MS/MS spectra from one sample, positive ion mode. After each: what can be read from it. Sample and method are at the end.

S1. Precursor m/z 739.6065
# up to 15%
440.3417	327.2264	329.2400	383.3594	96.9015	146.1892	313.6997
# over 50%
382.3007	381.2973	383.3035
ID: Ion formula C42H84NaO8+; adduct and structure open. Another ion of the same compound would help confirm this. Some main peaks are unassigned, so the spectrum may be mixed. Eluted at 1145 s.

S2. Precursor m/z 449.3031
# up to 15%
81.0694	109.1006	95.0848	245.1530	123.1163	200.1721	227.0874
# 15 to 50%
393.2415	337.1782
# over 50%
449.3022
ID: Tentative composition C28H42NaO3+. Another ion of the same compound would help confirm this. Eluted at 1132 s.

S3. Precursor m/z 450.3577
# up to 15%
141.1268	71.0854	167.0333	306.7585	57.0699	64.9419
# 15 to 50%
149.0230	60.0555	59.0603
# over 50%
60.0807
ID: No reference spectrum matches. Ranked ion formulas (unconfirmed): C27H48NO4+ (score 0.76, explains 58%). If right, neutral C27H47NO4, [M+H]+. Assuming C27H48NO4+: fragment formulas: 149.0230 C8H5O3+, 141.1268 C9H17O+, 71.0854 C5H11+, 60.0807 C3H10N+. Eluted at 1137 s.

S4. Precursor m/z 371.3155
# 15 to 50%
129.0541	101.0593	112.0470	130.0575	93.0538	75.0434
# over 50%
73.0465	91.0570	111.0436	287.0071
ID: Tentatively Di(2-ethylhexyl) adipate, CCCCC(CC)COC(=O)CCCCC(=O)OCC(CC)CCCC (C22H42O4, [M+H]+). Some main peaks are unassigned, so the spectrum may be mixed. Eluted at 1149 s.

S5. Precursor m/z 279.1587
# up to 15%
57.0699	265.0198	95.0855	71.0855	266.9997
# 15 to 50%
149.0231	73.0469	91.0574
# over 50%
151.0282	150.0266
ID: Likely formula C16H22O4 ([M+H]+, ion C16H23O4+). Some main peaks are unassigned, so the spectrum may be mixed. Eluted at 1139 s.

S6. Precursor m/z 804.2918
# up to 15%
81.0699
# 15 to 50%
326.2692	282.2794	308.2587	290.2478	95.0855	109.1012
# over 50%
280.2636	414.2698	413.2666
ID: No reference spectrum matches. No confident formula. Small ions: 109.1012 C8H13+, 95.0855 C7H11+, 81.0699 C6H9+. Eluted at 1144 s.

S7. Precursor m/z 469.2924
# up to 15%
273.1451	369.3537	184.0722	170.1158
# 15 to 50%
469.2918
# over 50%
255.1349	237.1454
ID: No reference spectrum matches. Ranked ion formulas (unconfirmed): C27H42NaO5+ (score 0.12, explains 87%). Eluted at 1146 s.

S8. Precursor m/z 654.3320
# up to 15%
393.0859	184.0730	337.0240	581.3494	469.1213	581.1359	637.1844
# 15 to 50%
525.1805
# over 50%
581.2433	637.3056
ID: Tentative composition C33H54NO8P2+. Eluted at 1131 s.
Candidates for C33H50O8P2 [M+NH4]+, with the chance of each: CC(C)(C)c1ccc(OP2(=O)OCC3(CO2)COP(=O)(Oc2ccc(C(C)(C)C)cc2C(C)(C)C)OC3)c(C(C)(C)C)c1, p=17% | other, p=83%
Assigned peaks: m/z 637.3056 C33H51O8P2+ | m/z 581.2433 C29H43O8P2+ | m/z 525.1805 C25H35O8P2+ | m/z 393.0859 C15H23O8P2+ | m/z 184.0730 C5H15NO4P+

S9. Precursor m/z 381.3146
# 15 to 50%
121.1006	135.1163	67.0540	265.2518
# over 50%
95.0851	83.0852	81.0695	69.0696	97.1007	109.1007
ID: Tentative composition C27H41O+. Eluted at 1132 s.
Candidates for C27H44O3 [M+H-2H2O]+, with the chance of each: Paricalcitol, CC(C=CC(C)C(C)(C)O)C1CCC2C(=CC=C3CC(O)CC(O)C3)CCCC21C, p=10% | C=C1CCC(O)C(O)C1=CC=C1CCCC2(C)C1CCC2C(C)CCCC(C)(C)O, p=5% | CC(C=CCCC(C)(C)O)C1CCC2C(=CC=C3CC(O)CC(O)C3)CCCC21C, p=4% | Secalciferol, C=C1CCC(O)CC1=CC=C1CCCC2(C)C1CCC2C(C)CCC(O)C(C)(C)O, p=3% | other, p=78%
Assigned peaks: m/z 265.2518 C18H33O+ | m/z 135.1163 C10H15+ | m/z 121.1006 C9H13+ | m/z 109.1007 C8H13+ | m/z 97.1007 C7H13+ | m/z 95.0851 C7H11+ | m/z 83.0852 C6H11+ | m/z 81.0695 C6H9+ | m/z 69.0696 C5H9+ | m/z 67.0540 C5H7+

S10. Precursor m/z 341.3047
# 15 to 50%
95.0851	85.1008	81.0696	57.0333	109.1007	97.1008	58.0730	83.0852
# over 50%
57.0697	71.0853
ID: Tentatively the lipid MG 18:0 (C21H42O4, [M+H-H2O]+). Eluted at 1130 s.
Assigned peaks: m/z 109.1007 C8H13+ | m/z 97.1008 C7H13+ | m/z 95.0851 C7H11+ | m/z 85.1008 C6H13+ | m/z 83.0852 C6H11+ | m/z 81.0696 C6H9+ | m/z 71.0853 C5H11+ | m/z 57.0697 C4H9+ | m/z 57.0333 C3H5O+

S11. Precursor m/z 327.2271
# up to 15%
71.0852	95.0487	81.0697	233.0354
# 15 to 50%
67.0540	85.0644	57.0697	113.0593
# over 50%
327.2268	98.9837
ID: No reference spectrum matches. No confident formula. Small ions: 113.0593 C6H9O2+, 95.0487 C6H7O+, 85.0644 C5H9O+, 81.0697 C6H9+, 71.0852 C5H11+, 67.0540 C5H7+, 57.0697 C4H9+. Eluted at 1134 s.

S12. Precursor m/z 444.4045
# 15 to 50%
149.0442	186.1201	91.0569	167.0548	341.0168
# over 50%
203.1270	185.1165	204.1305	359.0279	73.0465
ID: Likely formula C26H50O4 ([M+NH4]+, ion C26H54NO4+). Some main peaks are unassigned, so the spectrum may be mixed. Eluted at 1149 s.

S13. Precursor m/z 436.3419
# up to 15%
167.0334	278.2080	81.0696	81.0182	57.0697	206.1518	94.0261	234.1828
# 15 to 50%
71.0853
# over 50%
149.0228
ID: Likely formula C26H42O4 ([M+NH4]+, ion C26H46NO4+). Class: Benzene and substituted derivatives. Eluted at 1137 s.
Candidates for C26H42O4 [M+NH4]+, with the chance of each: Dinonyl phthalate, CCCCCCCCCOC(=O)c1ccccc1C(=O)OCCCCCCCCC, p=11% | Octyl decyl phthalate, CCCCCCCCCCOC(=O)c1ccccc1C(=O)OCCCCCCCC, p=5% | 1-O-heptyl 2-O-undecyl benzene-1,2-dicarboxylate, CCCCCCCCCCCOC(=O)c1ccccc1C(=O)OCCCCCCC, p=4% | bis(2-ethylheptyl) benzene-1,2-dicarboxylate, CCCCCC(CC)COC(=O)c1ccccc1C(=O)OCC(CC)CCCCC, p=3% | other, p=77%
Assigned peaks: m/z 167.0334 C8H7O4+ | m/z 149.0228 C8H5O3+ | m/z 81.0696 C6H9+ | m/z 81.0182 CH5O4+ | m/z 71.0853 C5H11+ | m/z 57.0697 C4H9+

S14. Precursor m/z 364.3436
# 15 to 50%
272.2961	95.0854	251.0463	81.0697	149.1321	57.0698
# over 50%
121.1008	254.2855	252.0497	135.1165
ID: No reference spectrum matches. No confident formula. Small ions: 149.1321 C11H17+, 135.1165 C10H15+, 121.1008 C9H13+, 95.0854 C7H11+, 81.0697 C6H9+, 57.0698 C4H9+. Eluted at 1131 s.

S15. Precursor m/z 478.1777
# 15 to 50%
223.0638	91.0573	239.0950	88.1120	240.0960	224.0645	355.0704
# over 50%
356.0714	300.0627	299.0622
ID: Reads as siloxane background ion. This scan alone may not settle the call. Eluted at 1149 s.

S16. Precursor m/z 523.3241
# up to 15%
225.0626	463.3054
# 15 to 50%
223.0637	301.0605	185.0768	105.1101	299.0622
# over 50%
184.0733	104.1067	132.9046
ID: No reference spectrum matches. No confident formula. Small ions: 104.1067 C5H14NO+. Commonly read as 104.1067 (choline), though other structures fit. Eluted at 1140 s.

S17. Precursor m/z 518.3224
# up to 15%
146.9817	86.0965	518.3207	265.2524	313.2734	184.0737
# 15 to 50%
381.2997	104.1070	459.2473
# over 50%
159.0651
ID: Probably LPC 16:0, C24H50NO7P, as [M+Na]+. Eluted at 1133 s.
Assigned peaks: m/z 518.3207 C24H50NNaO7P+ precursor | m/z 459.2473 C21H41NaO7P+ | m/z 381.2997 C23H41O4+ | m/z 313.2734 C19H37O3+ | m/z 265.2524 C18H33O+ | m/z 159.0651 C7H11O4+ | m/z 146.9817 C2H5NaO4P+ | m/z 104.1070 C5H14NO+ | m/z 86.0965 C5H12N+

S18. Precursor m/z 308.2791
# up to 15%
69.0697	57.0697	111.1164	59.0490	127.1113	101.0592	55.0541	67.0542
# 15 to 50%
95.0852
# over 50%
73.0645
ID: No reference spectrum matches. No confident formula. Small ions: 95.0852 C7H11+, 73.0645 C4H9O+, 69.0697 C5H9+, 59.0490 C3H7O+, 57.0697 C4H9+. Eluted at 1139 s.

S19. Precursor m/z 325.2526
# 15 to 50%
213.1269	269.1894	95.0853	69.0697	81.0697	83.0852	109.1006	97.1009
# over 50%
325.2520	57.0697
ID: Likely formula C23H32O ([M+H]+, ion C23H33O+). Eluted at 1132 s.
Assigned peaks: m/z 325.2520 C23H33O+ precursor | m/z 269.1894 C19H25O+ | m/z 213.1269 C15H17O+ | m/z 109.1006 C8H13+ | m/z 97.1009 C7H13+ | m/z 95.0853 C7H11+ | m/z 83.0852 C6H11+ | m/z 81.0697 C6H9+ | m/z 69.0697 C5H9+ | m/z 57.0697 C4H9+

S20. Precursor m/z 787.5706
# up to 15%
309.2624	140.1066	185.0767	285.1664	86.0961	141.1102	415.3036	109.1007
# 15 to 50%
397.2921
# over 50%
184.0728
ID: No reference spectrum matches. No confident formula. Small ions: 140.1066 C8H14NO+, 86.0961 C5H12N+. Eluted at 1140 s.

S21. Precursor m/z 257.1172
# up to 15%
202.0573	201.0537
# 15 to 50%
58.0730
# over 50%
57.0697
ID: Tentative composition C16H17O3+. Eluted at 1132 s.
Assigned peaks: m/z 57.0697 C4H9+

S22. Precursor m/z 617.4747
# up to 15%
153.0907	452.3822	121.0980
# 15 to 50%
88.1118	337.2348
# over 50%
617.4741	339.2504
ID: Tentative composition C36H66NaO6+. This scan alone may not settle the call. Eluted at 1139 s.
Assigned peaks: m/z 617.4741 C36H66NaO6+ precursor | m/z 339.2504 C18H36NaO4+ | m/z 337.2348 C18H34NaO4+ | m/z 153.0907 C9H13O2+

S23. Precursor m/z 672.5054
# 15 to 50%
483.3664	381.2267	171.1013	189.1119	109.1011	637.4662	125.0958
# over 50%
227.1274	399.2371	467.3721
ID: Tentative composition C37H70NO9+. Eluted at 1135 s.
Assigned peaks: m/z 637.4662 C37H65O8+ | m/z 483.3664 C28H51O6+ | m/z 467.3721 C28H51O5+ | m/z 399.2371 C21H35O7+ | m/z 227.1274 C12H19O4+ | m/z 189.1119 C9H17O4+ | m/z 171.1013 C9H15O3+ | m/z 125.0958 C8H13O+ | m/z 109.1011 C8H13+

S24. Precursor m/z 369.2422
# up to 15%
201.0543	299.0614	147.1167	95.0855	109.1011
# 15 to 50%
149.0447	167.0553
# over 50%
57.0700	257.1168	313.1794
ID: Tentative composition C24H33O3+. Eluted at 1131 s.
Assigned peaks: m/z 313.1794 C20H25O3+ | m/z 257.1168 C16H17O3+ | m/z 201.0543 C12H9O3+ | m/z 147.1167 C11H15+ | m/z 109.1011 C8H13+ | m/z 95.0855 C7H11+ | m/z 57.0700 C4H9+

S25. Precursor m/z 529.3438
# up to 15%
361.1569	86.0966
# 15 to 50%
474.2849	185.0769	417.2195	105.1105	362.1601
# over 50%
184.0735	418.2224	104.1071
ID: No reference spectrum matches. No confident formula. Small ions: 104.1071 C5H14NO+, 86.0966 C5H12N+. Commonly read as 104.1071 (choline), though other structures fit. Eluted at 1141 s.

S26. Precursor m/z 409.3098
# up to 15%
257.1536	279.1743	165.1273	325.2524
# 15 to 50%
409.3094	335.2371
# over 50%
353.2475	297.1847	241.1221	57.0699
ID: Likely formula C28H40O2 ([M+H]+, ion C28H41O2+). Eluted at 1129 s.
Candidates for C28H40O2 [M+H]+, with the chance of each: CC(C)(C)C1=CC(=C2C=C(C(C)(C)C)C(=O)C(C(C)(C)C)=C2)C=C(C(C)(C)C)C1=O, p=34% | CC(C)(C)C1=CC(=C2C=C(C(C)(C)C)C=C(C(C)(C)C)C2=O)C(=O)C(C(C)(C)C)=C1, p=10% | CCC(C)C1=CC(=C2C=C(C(C)CC)C(=O)C(C(C)CC)=C2)C=C(C(C)CC)C1=O, p=6% | CC(C)(C)C1=CC(=O)C=C(C(C)(C)C)C1=C1C(C(C)(C)C)=CC(=O)C=C1C(C)(C)C, p=3% | other, p=47%
Assigned peaks: m/z 409.3094 C28H41O2+ precursor | m/z 353.2475 C24H33O2+ | m/z 335.2371 C24H31O+ | m/z 325.2524 C23H33O+ | m/z 297.1847 C20H25O2+ | m/z 279.1743 C20H23O+ | m/z 257.1536 C17H21O2+ | m/z 241.1221 C16H17O2+ | m/z 165.1273 C11H17O+ | m/z 57.0699 C4H9+

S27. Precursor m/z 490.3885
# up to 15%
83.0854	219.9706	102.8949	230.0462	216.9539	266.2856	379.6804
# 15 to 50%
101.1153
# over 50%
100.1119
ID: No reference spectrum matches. Ranked ion formulas (unconfirmed): C30H52NO4+ (score 0.57, explains 49%). If right, neutral C30H51NO4, [M+H]+. Assuming C30H52NO4+: main product ions: 100.1119 C6H14N+, 83.0854 C6H11+. Eluted at 1139 s.

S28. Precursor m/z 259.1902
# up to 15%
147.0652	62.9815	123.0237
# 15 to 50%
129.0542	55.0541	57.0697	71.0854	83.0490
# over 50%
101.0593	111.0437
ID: Likely Mono(2-ethylhexyl) adipate, CCCCC(CC)COC(=O)CCCCC(=O)O or a close isomer (C14H26O4, [M+H]+). Class: Fatty Acyls. Eluted at 1148 s.
Candidates for C14H26O4 [M+H]+, with the chance of each: Mono(2-ethylhexyl) adipate, CCCCC(CC)COC(=O)CCCCC(=O)O, p=40% | Diisobutyl adipate, CC(C)COC(=O)CCCCC(=O)OCC(C)C, p=4% | other, p=56%
Assigned peaks: m/z 147.0652 C6H11O4+ | m/z 129.0542 C6H9O3+ | m/z 111.0437 C6H7O2+ | m/z 101.0593 C5H9O2+ | m/z 83.0490 C5H7O+ | m/z 71.0854 C5H11+ | m/z 57.0697 C4H9+ | m/z 55.0541 C4H7+

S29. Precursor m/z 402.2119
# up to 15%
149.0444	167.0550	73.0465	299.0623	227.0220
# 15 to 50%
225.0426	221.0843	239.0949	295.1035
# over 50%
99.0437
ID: Reads as siloxane background ion. Eluted at 1150 s.

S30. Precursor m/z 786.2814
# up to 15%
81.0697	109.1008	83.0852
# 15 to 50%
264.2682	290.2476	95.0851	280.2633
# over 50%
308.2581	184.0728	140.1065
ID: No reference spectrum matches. No confident formula. Small ions: 140.1065 C8H14NO+, 109.1008 C8H13+, 95.0851 C7H11+, 83.0852 C6H11+, 81.0697 C6H9+. Eluted at 1143 s.

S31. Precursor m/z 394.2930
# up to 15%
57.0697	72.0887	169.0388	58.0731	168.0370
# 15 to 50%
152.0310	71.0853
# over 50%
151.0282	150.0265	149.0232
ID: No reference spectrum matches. No confident formula. Small ions: 71.0853 C5H11+, 57.0697 C4H9+. Eluted at 1138 s.

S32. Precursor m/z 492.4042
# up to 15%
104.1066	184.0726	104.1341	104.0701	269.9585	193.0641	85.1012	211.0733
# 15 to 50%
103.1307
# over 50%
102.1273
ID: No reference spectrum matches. No confident formula. Small ions: 104.1066 C5H14NO+, 102.1273 C6H16N+. Eluted at 1138 s.

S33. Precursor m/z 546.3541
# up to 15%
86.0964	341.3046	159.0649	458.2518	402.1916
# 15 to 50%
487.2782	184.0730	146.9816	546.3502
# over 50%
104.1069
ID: Likely formula C26H54NO7P ([M+Na]+, ion C26H54NNaO7P+). Class: Glycerophospholipids. Eluted at 1133 s.
Assigned peaks: m/z 546.3502 C26H54NNaO7P+ precursor | m/z 487.2782 C23H45NaO7P+ | m/z 341.3046 C21H41O3+ | m/z 146.9816 C2H5NaO4P+ | m/z 104.1069 C5H14NO+ | m/z 86.0964 C5H12N+

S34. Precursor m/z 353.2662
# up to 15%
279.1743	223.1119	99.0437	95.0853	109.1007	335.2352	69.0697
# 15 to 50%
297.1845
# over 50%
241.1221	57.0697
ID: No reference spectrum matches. No confident formula. Small ions: 109.1007 C8H13+, 99.0437 C5H7O2+, 95.0853 C7H11+, 69.0697 C5H9+, 57.0697 C4H9+. Eluted at 1132 s.

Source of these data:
Sample origin: Homo sapiens
Mass spectrometer: Orbitrap Eclipse
Material: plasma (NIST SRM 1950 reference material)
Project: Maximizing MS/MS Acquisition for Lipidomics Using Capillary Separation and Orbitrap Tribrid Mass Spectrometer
